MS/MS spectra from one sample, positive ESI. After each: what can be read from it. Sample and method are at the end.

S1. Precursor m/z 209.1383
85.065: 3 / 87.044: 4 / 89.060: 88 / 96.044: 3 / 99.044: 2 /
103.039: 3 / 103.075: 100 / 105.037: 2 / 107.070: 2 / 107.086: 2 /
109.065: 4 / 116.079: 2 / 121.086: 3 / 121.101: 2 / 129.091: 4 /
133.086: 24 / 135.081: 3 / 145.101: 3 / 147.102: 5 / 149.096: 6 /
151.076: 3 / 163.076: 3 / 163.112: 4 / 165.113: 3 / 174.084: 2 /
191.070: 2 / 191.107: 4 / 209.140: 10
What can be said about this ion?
Likely COCCOCCOCCOCCO (C9H20O5, [M+H]+). Class: Organooxygen compounds. Elutes at 2.6 min.
Candidates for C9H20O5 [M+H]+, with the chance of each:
- COCCOCCOCCOCCO (0.81)
- not listed (0.19)
Assigned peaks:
- m/z 89.060 C4H9O2+ (C5H12O3 lost)
- m/z 103.075 C5H11O2+ (*CCOCCOC)
- m/z 133.086 C6H13O3+ (C3H8O2 lost)
- m/z 147.102 C7H15O3+ (*CCOCCOCCOC)
- m/z 209.140 C9H21O5+ precursor

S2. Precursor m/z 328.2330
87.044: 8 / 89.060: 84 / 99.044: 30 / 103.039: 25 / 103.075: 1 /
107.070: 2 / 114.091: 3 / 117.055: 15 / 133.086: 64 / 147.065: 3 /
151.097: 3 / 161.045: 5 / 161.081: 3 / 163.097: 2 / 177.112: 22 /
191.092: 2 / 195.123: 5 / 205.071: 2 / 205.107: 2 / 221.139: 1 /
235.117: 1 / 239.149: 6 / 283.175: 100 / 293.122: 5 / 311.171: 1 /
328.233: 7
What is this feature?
Tentatively CCOCCOCCOCCOCCOCCOCCO (C14H30O7, [M+NH4]+). Class: Organooxygen compounds. Elutes at 2.7 min.
Candidates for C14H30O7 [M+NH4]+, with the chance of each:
- CCOCCOCCOCCOCCOCCOCCO (0.60)
- not listed (0.40)
Assigned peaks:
- m/z 87.044 C4H7O2+
- m/z 89.060 C4H9O2+
- m/z 99.044 C5H7O2+
- m/z 103.039 C4H7O3+
- m/z 117.055 C5H9O3+
- m/z 133.086 C6H13O3+ (C8H21NO4 lost)
- m/z 161.045 C6H9O5+ (C8H25NO2 lost)
- m/z 177.112 C8H17O4+ (C6H17NO3 lost)
- m/z 195.123 C8H19O5+ (C6H15NO2 lost)
- m/z 239.149 C10H23O6+ (C4H11NO lost)
- m/z 283.175 C12H27O7+ (C2H7N lost)
- m/z 328.233 C14H34NO7+ precursor

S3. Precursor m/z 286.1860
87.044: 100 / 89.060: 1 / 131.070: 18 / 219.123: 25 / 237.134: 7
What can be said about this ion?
C11H28NO7+; most likely C11H24O7 as [M+NH4]+. No structure assigned. Elutes at 2.7 min.
Candidates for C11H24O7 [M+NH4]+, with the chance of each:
- COC(O)COCCOCCOCCOCCO (0.15)
- not listed (0.85)
Assigned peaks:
- m/z 87.044 C4H7O2+ (C7H21NO5 lost)
- m/z 131.070 C6H11O3+ (C5H17NO4 lost)
- m/z 219.123 C10H19O5+ (CH9NO2 lost)
- m/z 237.134 C10H21O6+ (CH7NO lost)

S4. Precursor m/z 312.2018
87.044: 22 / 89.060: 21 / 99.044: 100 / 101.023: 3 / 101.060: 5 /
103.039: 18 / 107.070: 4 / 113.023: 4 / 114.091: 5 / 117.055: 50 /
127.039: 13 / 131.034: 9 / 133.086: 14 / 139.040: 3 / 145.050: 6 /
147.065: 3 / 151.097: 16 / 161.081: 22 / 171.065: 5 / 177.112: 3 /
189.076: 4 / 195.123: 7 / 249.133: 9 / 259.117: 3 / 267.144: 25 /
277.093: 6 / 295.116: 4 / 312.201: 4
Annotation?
Tentative composition C13H30NO7+. Elutes at 2.7 min.
Assigned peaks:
- m/z 87.044 C4H7O2+
- m/z 89.060 C4H9O2+
- m/z 99.044 C5H7O2+
- m/z 101.060 C5H9O2+
- m/z 103.039 C4H7O3+
- m/z 113.023 C5H5O3+ (C8H25NO4 lost)
- m/z 117.055 C5H9O3+ (C8H21NO4 lost)
- m/z 127.039 C6H7O3+ (C7H23NO4 lost)
- m/z 131.034 C5H7O4+ (C8H23NO3 lost)
- m/z 133.086 C6H13O3+ (C7H17NO4 lost)
- m/z 145.050 C6H9O4+ (C7H21NO3 lost)
- m/z 151.097 C6H15O4+ (C7H15NO3 lost)
- m/z 161.081 C7H13O4+ (C6H17NO3 lost)
- m/z 171.065 C8H11O4+ (C5H19NO3 lost)
- m/z 195.123 C8H19O5+ (C5H11NO2 lost)
- m/z 249.133 C11H21O6+ (C2H9NO lost)
- m/z 267.144 C11H23O7+ (C2H7N lost)
- m/z 312.201 C13H30NO7+ precursor

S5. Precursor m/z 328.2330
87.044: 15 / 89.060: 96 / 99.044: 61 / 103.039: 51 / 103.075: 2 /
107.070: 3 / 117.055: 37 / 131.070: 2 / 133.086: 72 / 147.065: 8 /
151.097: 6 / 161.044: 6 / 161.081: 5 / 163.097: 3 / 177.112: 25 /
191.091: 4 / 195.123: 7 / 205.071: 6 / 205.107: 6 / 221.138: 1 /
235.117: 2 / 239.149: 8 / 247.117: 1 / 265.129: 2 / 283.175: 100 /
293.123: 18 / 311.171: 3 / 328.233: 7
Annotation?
Tentatively CCOCCOCCOCCOCCOCCOCCO (C14H30O7, [M+NH4]+). Class: Organooxygen compounds. Elutes at 2.8 min.
Candidates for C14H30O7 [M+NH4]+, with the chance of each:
- CCOCCOCCOCCOCCOCCOCCO (0.58)
- not listed (0.42)
Assigned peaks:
- m/z 87.044 C4H7O2+
- m/z 89.060 C4H9O2+
- m/z 99.044 C5H7O2+
- m/z 103.039 C4H7O3+
- m/z 117.055 C5H9O3+
- m/z 133.086 C6H13O3+ (C8H21NO4 lost)
- m/z 147.065 C6H11O4+ (C8H23NO3 lost)
- m/z 151.097 C6H15O4+ (C8H19NO3 lost)
- m/z 161.044 C6H9O5+ (C8H25NO2 lost)
- m/z 161.081 C7H13O4+ (C7H21NO3 lost)
- m/z 177.112 C8H17O4+ (C6H17NO3 lost)
- m/z 195.123 C8H19O5+ (C6H15NO2 lost)
- m/z 239.149 C10H23O6+ (C4H11NO lost)
- m/z 283.175 C12H27O7+ (C2H7N lost)
- m/z 328.233 C14H34NO7+ precursor

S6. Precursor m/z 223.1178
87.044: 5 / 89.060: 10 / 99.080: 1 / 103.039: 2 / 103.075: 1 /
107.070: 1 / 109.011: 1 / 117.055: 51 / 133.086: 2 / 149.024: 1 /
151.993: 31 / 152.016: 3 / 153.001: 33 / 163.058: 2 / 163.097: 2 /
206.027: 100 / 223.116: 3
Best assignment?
C9H19O6+; most likely C9H18O6 as [M+H]+. No structure assigned. Much of the strong signal is not assigned to this ion. Elutes at 2.8 min.

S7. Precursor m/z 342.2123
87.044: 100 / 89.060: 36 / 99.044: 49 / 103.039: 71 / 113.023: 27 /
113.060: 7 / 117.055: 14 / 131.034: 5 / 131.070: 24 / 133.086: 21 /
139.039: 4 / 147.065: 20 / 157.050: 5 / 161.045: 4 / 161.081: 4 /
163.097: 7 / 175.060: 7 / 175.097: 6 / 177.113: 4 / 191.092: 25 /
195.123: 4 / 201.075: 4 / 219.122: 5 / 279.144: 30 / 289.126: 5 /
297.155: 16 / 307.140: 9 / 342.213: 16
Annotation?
C14H32NO8+; most likely C14H28O8 as [M+NH4]+. No structure assigned. Elutes at 2.8 min.
Candidates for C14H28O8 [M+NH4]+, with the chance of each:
- CCOC(=O)COCCOCCOCCOCCOCCO (0.12)
- formylmethyl hexaethylene glycol, O=CCOCCOCCOCCOCCOCCOCCO (0.09)
- not listed (0.79)
Assigned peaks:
- m/z 87.044 C4H7O2+
- m/z 89.060 C4H9O2+
- m/z 99.044 C5H7O2+
- m/z 103.039 C4H7O3+
- m/z 113.023 C5H5O3+
- m/z 113.060 C6H9O2+
- m/z 117.055 C5H9O3+
- m/z 131.034 C5H7O4+
- m/z 131.070 C6H11O3+
- m/z 133.086 C6H13O3+
- m/z 139.039 C7H7O3+
- m/z 147.065 C6H11O4+ (C8H21NO4 lost)
- m/z 157.050 C7H9O4+ (C7H23NO4 lost)
- m/z 161.045 C6H9O5+ (C8H23NO3 lost)
- m/z 163.097 C7H15O4+ (C7H17NO4 lost)
- m/z 175.060 C7H11O5+ (C7H21NO3 lost)
- m/z 175.097 C8H15O4+ (C6H17NO4 lost)
- m/z 195.123 C8H19O5+ (C6H13NO3 lost)
- m/z 279.144 C12H23O7+ (C2H9NO lost)
- m/z 297.155 C12H25O8+ (C2H7N lost)
- m/z 342.213 C14H32NO8+ precursor

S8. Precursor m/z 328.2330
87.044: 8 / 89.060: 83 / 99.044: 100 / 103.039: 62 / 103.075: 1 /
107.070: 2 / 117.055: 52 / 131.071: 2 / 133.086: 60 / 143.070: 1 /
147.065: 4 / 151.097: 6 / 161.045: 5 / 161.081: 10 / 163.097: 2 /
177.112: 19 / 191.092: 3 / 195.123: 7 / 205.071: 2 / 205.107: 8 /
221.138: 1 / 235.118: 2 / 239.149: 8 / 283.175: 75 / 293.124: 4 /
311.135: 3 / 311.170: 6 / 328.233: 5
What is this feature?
C14H34NO7+; most likely C14H30O7 as [M+NH4]+. No structure assigned. This scan alone may not settle the call. Elutes at 2.9 min.
Candidates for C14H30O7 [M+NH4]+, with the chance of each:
- CCOCCOCCOCCOCCOCCOCCO (0.31)
- CCC(O)COCCOCCOCCOCCOCCO (0.03)
- not listed (0.66)
Assigned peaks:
- m/z 87.044 C4H7O2+
- m/z 89.060 C4H9O2+
- m/z 99.044 C5H7O2+
- m/z 103.039 C4H7O3+
- m/z 117.055 C5H9O3+
- m/z 133.086 C6H13O3+ (C8H21NO4 lost)
- m/z 151.097 C6H15O4+ (C8H19NO3 lost)
- m/z 161.045 C6H9O5+ (C8H25NO2 lost)
- m/z 161.081 C7H13O4+ (C7H21NO3 lost)
- m/z 177.112 C8H17O4+ (C6H17NO3 lost)
- m/z 195.123 C8H19O5+ (C6H15NO2 lost)
- m/z 239.149 C10H23O6+ (C4H11NO lost)
- m/z 283.175 C12H27O7+ (C2H7N lost)
- m/z 328.233 C14H34NO7+ precursor

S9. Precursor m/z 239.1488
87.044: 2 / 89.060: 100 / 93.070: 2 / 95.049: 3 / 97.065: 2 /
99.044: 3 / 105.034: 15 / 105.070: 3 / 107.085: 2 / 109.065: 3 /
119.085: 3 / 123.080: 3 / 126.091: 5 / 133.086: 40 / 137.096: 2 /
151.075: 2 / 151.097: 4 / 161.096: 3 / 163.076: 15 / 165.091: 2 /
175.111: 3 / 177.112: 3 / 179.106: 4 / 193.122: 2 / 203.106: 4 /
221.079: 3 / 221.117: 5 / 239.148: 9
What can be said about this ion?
Likely pentaethylene glycol, OCCOCCOCCOCCOCCO (C10H22O6, [M+H]+). Class: Organooxygen compounds. Elutes at 2.9 min.
Candidates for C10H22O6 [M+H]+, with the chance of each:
- pentaethylene glycol, OCCOCCOCCOCCOCCO (0.84)
- not listed (0.16)
Assigned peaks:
- m/z 89.060 C4H9O2+ (*CCOCCO)
- m/z 105.034 C7H5O+ (C3H18O5 lost)
- m/z 133.086 C6H13O3+ (*CCOCCOCCO)
- m/z 239.148 C10H23O6+ precursor

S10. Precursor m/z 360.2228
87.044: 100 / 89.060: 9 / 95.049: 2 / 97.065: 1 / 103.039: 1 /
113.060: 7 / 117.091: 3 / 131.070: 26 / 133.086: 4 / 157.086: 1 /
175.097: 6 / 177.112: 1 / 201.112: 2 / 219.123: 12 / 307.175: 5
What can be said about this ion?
Tentative composition C14H34NO9+. This ion alone may not settle the call. Elutes at 2.9 min.
Assigned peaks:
- m/z 87.044 C4H7O2+
- m/z 89.060 C4H9O2+
- m/z 113.060 C6H9O2+
- m/z 131.070 C6H11O3+
- m/z 175.097 C8H15O4+ (C6H19NO5 lost)
- m/z 307.175 C14H27O7+ (2 H2O + NH3 lost)

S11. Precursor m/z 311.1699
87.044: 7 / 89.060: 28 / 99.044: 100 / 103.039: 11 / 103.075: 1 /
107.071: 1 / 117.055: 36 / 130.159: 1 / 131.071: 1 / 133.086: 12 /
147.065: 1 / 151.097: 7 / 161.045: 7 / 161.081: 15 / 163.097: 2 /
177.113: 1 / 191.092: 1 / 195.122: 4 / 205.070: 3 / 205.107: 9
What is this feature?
C13H27O8+; most likely C13H26O8 as [M+H]+. No structure assigned. Elutes at 3.0 min.
Candidates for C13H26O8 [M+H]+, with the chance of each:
- O=C(O)CCOCCOCCOCCOCCOCCO (0.18)
- O=C(CCOCCOCCOCCOCCO)OCCO (in silico) (0.08)
- O=C(CCOCCOCCOCCO)OCCOCCO (in silico) (0.03)
- not listed (0.71)
Assigned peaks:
- m/z 87.044 C4H7O2+
- m/z 89.060 C4H9O2+
- m/z 99.044 C5H7O2+
- m/z 103.039 C4H7O3+
- m/z 117.055 C5H9O3+ (C8H18O5 lost)
- m/z 133.086 C6H13O3+ (C7H14O5 lost)
- m/z 151.097 C6H15O4+ (C7H12O4 lost)
- m/z 161.045 C6H9O5+ (C7H18O3 lost)
- m/z 161.081 C7H13O4+ (C6H14O4 lost)
- m/z 195.122 C8H19O5+ (C5H8O3 lost)
- m/z 205.107 C9H17O5+ (C4H10O3 lost)

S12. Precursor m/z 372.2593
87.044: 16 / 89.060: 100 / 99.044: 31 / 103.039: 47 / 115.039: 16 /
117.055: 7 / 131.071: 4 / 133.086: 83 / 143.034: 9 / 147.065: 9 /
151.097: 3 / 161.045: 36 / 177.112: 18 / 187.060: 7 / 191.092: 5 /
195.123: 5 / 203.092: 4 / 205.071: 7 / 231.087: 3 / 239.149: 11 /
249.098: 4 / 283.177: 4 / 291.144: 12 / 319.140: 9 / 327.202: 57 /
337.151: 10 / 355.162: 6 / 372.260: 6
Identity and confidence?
C16H38NO8+; most likely C16H34O8 as [M+NH4]+. No structure assigned. Elutes at 3.0 min.
Candidates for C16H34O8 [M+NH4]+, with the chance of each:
- CCOCCOCCOCCOCCOCCOCCOCCO (0.13)
- not listed (0.87)
Assigned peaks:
- m/z 87.044 C4H7O2+
- m/z 89.060 C4H9O2+
- m/z 99.044 C5H7O2+
- m/z 103.039 C4H7O3+
- m/z 115.039 C5H7O3+
- m/z 117.055 C5H9O3+
- m/z 133.086 C6H13O3+
- m/z 143.034 C6H7O4+
- m/z 147.065 C6H11O4+
- m/z 161.045 C6H9O5+
- m/z 177.112 C8H17O4+ (C8H21NO4 lost)
- m/z 187.060 C8H11O5+ (C8H27NO3 lost)
- m/z 191.092 C8H15O5+ (C8H23NO3 lost)
- m/z 195.123 C8H19O5+ (C8H19NO3 lost)
- m/z 239.149 C10H23O6+ (C6H15NO2 lost)
- m/z 327.202 C14H31O8+ (C2H7N lost)
- m/z 372.260 C16H38NO8+ precursor

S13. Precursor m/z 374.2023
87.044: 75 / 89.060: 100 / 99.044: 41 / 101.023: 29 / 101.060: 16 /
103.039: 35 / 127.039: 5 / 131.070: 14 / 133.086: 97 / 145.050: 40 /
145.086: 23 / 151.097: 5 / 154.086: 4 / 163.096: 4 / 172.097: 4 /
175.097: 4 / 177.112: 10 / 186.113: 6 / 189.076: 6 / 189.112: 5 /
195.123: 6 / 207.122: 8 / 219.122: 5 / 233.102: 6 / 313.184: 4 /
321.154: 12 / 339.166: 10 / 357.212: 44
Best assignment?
Tentative composition C14H32NO10+. Elutes at 3.1 min.
Assigned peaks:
- m/z 87.044 C4H7O2+
- m/z 89.060 C4H9O2+
- m/z 99.044 C5H7O2+
- m/z 101.023 C4H5O3+
- m/z 101.060 C5H9O2+
- m/z 103.039 C4H7O3+
- m/z 127.039 C6H7O3+
- m/z 131.070 C6H11O3+
- m/z 133.086 C6H13O3+
- m/z 145.050 C6H9O4+
- m/z 145.086 C7H13O3+
- m/z 151.097 C6H15O4+
- m/z 154.086 C8H12NO2+
- m/z 172.097 C8H14NO3+
- m/z 175.097 C8H15O4+ (C6H17NO6 lost)
- m/z 177.112 C8H17O4+ (C6H15NO6 lost)
- m/z 186.113 C9H16NO3+ (C5H16O7 lost)
- m/z 189.076 C8H13O5+ (C6H19NO5 lost)
- m/z 189.112 C9H17O4+ (C5H15NO6 lost)
- m/z 195.123 C8H19O5+ (C6H13NO5 lost)
- m/z 207.122 C9H19O5+ (C5H13NO5 lost)
- m/z 321.154 C14H25O8+ (2 H2O + NH3 lost)
- m/z 339.166 C14H27O9+ (H2O + NH3 lost)

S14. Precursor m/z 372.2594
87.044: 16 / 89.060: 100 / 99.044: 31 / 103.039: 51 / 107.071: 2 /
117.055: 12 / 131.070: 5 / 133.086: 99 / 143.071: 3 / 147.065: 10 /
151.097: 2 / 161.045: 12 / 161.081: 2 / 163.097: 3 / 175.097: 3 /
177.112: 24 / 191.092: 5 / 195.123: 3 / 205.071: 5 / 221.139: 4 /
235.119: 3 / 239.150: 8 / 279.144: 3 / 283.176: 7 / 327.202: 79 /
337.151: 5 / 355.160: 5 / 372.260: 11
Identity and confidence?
C16H38NO8+; most likely C16H34O8 as [M+NH4]+. No structure assigned. Elutes at 3.1 min.
Candidates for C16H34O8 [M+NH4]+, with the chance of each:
- CCOCCOCCOCCOCCOCCOCCOCCO (0.13)
- not listed (0.87)
Assigned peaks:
- m/z 87.044 C4H7O2+
- m/z 89.060 C4H9O2+
- m/z 99.044 C5H7O2+
- m/z 103.039 C4H7O3+
- m/z 117.055 C5H9O3+
- m/z 131.070 C6H11O3+
- m/z 133.086 C6H13O3+
- m/z 147.065 C6H11O4+
- m/z 161.045 C6H9O5+
- m/z 177.112 C8H17O4+ (C8H21NO4 lost)
- m/z 191.092 C8H15O5+ (C8H23NO3 lost)
- m/z 239.150 C10H23O6+ (C6H15NO2 lost)
- m/z 283.176 C12H27O7+ (C4H11NO lost)
- m/z 327.202 C14H31O8+ (C2H7N lost)
- m/z 372.260 C16H38NO8+ precursor

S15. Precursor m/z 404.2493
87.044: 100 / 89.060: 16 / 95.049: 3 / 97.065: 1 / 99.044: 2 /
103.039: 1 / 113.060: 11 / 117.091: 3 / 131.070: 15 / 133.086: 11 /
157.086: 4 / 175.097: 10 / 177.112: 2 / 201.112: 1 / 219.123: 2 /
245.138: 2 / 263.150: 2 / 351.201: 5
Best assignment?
Tentative composition C16H38NO10+. This ion alone may not settle the call. Elutes at 3.1 min.
Assigned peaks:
- m/z 87.044 C4H7O2+
- m/z 89.060 C4H9O2+
- m/z 113.060 C6H9O2+
- m/z 131.070 C6H11O3+
- m/z 133.086 C6H13O3+
- m/z 175.097 C8H15O4+
- m/z 351.201 C16H31O8+ (2 H2O + NH3 lost)

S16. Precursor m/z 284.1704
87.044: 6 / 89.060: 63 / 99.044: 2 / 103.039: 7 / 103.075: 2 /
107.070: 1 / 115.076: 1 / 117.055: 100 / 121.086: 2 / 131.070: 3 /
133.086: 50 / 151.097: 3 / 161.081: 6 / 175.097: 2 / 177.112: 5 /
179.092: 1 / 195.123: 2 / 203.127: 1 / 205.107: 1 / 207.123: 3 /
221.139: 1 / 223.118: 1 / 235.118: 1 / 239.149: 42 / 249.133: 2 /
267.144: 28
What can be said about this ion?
Tentatively COC(=O)COCCOCCOCCOCCO (C11H22O7, [M+NH4]+). Elutes at 3.2 min.
Candidates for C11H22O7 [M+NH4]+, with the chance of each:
- COC(=O)COCCOCCOCCOCCO (0.67)
- not listed (0.33)
Assigned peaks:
- m/z 87.044 C4H7O2+ (C7H19NO5 lost)
- m/z 89.060 C4H9O2+ (C7H17NO5 lost)
- m/z 103.039 C4H7O3+ (C7H19NO4 lost)
- m/z 117.055 C5H9O3+ (C6H17NO4 lost)
- m/z 133.086 C6H13O3+ (C5H13NO4 lost)
- m/z 177.112 C8H17O4+ (C3H9NO3 lost)
- m/z 239.149 C10H23O6+ (CH3NO lost)
- m/z 267.144 C11H23O7+ (NH3 lost)

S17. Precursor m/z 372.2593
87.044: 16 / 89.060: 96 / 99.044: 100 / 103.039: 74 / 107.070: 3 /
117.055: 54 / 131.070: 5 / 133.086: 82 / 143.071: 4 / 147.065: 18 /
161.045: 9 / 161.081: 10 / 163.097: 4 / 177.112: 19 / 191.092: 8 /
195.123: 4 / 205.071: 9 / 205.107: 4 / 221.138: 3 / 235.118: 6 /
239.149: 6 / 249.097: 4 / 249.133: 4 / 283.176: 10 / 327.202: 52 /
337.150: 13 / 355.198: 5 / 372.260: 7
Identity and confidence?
C16H38NO8+; most likely C16H34O8 as [M+NH4]+. No structure assigned. Class: Organooxygen compounds. This scan alone may not settle the call. Elutes at 3.2 min.
Assigned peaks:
- m/z 87.044 C4H7O2+
- m/z 89.060 C4H9O2+
- m/z 99.044 C5H7O2+
- m/z 103.039 C4H7O3+
- m/z 117.055 C5H9O3+
- m/z 131.070 C6H11O3+
- m/z 133.086 C6H13O3+
- m/z 147.065 C6H11O4+
- m/z 161.045 C6H9O5+
- m/z 161.081 C7H13O4+
- m/z 177.112 C8H17O4+ (C8H21NO4 lost)
- m/z 191.092 C8H15O5+ (C8H23NO3 lost)
- m/z 239.149 C10H23O6+ (C6H15NO2 lost)
- m/z 283.176 C12H27O7+ (C4H11NO lost)
- m/z 327.202 C14H31O8+ (C2H7N lost)
- m/z 372.260 C16H38NO8+ precursor

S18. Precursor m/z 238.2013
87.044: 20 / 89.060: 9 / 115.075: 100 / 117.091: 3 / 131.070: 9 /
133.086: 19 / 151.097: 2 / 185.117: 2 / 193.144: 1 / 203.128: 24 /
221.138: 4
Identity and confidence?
C11H28NO4+; most likely C11H24O4 as [M+NH4]+. No structure assigned. This scan alone may not settle the call. Elutes at 3.3 min.
Assigned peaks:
- m/z 87.044 C4H7O2+ (C7H21NO2 lost)
- m/z 89.060 C4H9O2+ (C7H19NO2 lost)
- m/z 115.075 C6H11O2+ (C5H17NO2 lost)

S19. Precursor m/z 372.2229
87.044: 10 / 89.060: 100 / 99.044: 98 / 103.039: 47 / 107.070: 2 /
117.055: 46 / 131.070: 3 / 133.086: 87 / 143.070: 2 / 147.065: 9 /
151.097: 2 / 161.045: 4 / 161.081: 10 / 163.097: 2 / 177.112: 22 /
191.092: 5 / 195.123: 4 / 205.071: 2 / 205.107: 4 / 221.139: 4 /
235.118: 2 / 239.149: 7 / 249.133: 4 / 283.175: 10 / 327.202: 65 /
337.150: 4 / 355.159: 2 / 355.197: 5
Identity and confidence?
C15H34NO9+; most likely C15H30O9 as [M+NH4]+. No structure assigned. Class: Carboxylic acids and derivatives. Elutes at 3.3 min.
Candidates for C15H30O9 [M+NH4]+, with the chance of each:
- O=C(O)CCOCCOCCOCCOCCOCCOCCO (0.28)
- COC(=O)COCCOCCOCCOCCOCCOCCO (0.05)
- not listed (0.67)
Assigned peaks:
- m/z 87.044 C4H7O2+
- m/z 89.060 C4H9O2+
- m/z 99.044 C5H7O2+
- m/z 103.039 C4H7O3+
- m/z 117.055 C5H9O3+
- m/z 133.086 C6H13O3+
- m/z 147.065 C6H11O4+
- m/z 161.081 C7H13O4+
- m/z 177.112 C8H17O4+ (C7H17NO5 lost)
- m/z 191.092 C8H15O5+ (C7H19NO4 lost)
- m/z 239.149 C10H23O6+ (C5H11NO3 lost)
- m/z 283.175 C12H27O7+ (C3H7NO2 lost)
- m/z 327.202 C14H31O8+ (CH3NO lost)
- m/z 355.197 C15H31O9+ (NH3 lost)

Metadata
Source given for the study: environmental samples
Instrument: Q Exactive
Preparation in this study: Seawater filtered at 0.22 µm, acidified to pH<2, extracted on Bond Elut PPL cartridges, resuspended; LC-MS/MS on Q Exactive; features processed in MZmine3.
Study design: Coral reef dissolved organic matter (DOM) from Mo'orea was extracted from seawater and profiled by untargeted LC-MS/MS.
Setting: coral reef, Mo'orea
Material: seawater DOM (PPL extract)
Method: Q Exactive LC-MS/MS, PPL extract
Data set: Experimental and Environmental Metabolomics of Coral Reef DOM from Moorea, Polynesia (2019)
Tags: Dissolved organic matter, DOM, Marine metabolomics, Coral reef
